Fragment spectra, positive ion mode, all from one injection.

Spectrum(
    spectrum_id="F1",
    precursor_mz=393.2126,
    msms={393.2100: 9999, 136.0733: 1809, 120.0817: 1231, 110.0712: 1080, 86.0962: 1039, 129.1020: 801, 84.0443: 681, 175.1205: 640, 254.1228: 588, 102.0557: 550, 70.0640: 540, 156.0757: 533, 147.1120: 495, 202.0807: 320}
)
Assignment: Low-mass fragments fit 110.0712 C5H8N3+, 86.0962 C5H12N+, 84.0443 C4H6NO+. Often a marker: 110.0712 (histidine immonium), 86.0962 (leucine or isoleucine immonium), 84.0443 (glutamate or glutamine fragment); isomers are possible. No confident formula. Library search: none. Retention time: 2.9 min.

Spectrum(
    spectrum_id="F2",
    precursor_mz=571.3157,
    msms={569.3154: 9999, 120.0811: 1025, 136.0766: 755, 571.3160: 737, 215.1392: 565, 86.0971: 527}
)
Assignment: Low-mass fragments fit 120.0811 C8H10N+, 86.0971 C5H12N+. No confident formula. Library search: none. Retention time: 3.3 min.

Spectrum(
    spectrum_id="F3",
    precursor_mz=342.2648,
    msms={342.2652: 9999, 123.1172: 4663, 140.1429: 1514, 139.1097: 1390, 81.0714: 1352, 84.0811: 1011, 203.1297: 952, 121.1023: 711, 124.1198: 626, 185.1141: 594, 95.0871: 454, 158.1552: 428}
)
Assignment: Tentative composition C19H36NO4+. The call may need more than this one scan. Confidence 0.65. Retention time: 4.1 min.

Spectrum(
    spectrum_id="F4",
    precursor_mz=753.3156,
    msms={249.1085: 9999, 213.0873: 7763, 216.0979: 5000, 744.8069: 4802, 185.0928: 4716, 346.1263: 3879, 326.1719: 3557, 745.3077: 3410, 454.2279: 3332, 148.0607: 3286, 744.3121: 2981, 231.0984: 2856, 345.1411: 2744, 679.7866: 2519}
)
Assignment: Low-mass fragments fit 148.0607 C5H10NO4+. No confident formula. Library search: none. Retention time: 2.6 min.

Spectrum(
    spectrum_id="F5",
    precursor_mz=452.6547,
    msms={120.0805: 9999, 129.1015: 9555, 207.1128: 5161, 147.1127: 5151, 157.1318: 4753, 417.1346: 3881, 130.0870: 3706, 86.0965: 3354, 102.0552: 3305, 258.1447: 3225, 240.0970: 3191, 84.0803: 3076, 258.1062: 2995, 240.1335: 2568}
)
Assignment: Low-mass fragments fit 147.1127 C6H15N2O2+, 120.0805 C8H10N+, 86.0965 C5H12N+. Often a marker: 120.0805 (phenylalanine immonium), 86.0965 (leucine or isoleucine immonium); isomers are possible. No confident formula. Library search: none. Retention time: 2.7 min.

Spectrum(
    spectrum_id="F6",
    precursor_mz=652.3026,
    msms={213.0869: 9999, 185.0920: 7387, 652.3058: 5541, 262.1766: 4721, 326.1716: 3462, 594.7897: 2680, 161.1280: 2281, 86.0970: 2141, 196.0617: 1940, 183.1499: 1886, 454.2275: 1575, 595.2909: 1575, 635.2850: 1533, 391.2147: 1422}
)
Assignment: Low-mass fragments fit 86.0970 C5H12N+. Often a marker: 86.0970 (leucine or isoleucine immonium); isomers are possible. No confident formula. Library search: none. Retention time: 2.6 min.

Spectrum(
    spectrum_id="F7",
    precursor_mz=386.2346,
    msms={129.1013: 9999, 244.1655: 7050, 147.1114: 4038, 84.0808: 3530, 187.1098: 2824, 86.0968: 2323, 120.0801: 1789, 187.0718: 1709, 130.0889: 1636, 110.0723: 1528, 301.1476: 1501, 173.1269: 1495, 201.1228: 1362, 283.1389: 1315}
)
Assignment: Low-mass fragments fit 86.0968 C5H12N+, 84.0808 C5H10N+. Often a marker: 86.0968 (leucine or isoleucine immonium), 84.0808 (lysine or pipecolate immonium); isomers are possible. No confident formula. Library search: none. Retention time: 2.9 min.

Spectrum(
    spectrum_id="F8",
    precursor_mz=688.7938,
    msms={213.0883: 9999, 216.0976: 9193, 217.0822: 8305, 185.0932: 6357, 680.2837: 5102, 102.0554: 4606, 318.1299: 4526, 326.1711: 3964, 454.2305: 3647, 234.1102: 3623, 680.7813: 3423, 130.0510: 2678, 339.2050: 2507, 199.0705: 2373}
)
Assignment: Low-mass fragments fit 102.0554 C4H8NO2+. No confident formula. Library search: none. Retention time: 2.5 min.

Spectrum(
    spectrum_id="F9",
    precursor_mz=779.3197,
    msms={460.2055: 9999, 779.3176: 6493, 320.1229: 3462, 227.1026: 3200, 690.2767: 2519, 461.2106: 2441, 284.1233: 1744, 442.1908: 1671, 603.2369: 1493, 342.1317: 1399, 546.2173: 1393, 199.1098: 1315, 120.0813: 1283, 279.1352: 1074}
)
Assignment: Tentative composition C33H47N8O14+. Confidence 0.69. Retention time: 2.6 min.
Structure candidates for C33H46N8O14 [M+H]+, most likely first: CC(NC(=O)C(CO)NC(=O)CNC(=O)C(CCC(=O)O)NC(=O)C1CCCN1C(=O)C(CC(=O)O)NC(=O)CNC(=O)C(N)Cc1ccccc1)C(=O)O (in silico) (0.15); not listed (0.85)

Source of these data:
Source: Mus musculus
Acquired on: impact
Sample: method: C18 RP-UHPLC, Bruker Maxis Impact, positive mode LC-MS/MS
Tags: GNPS, Metabolomics, mus musculus
Accession: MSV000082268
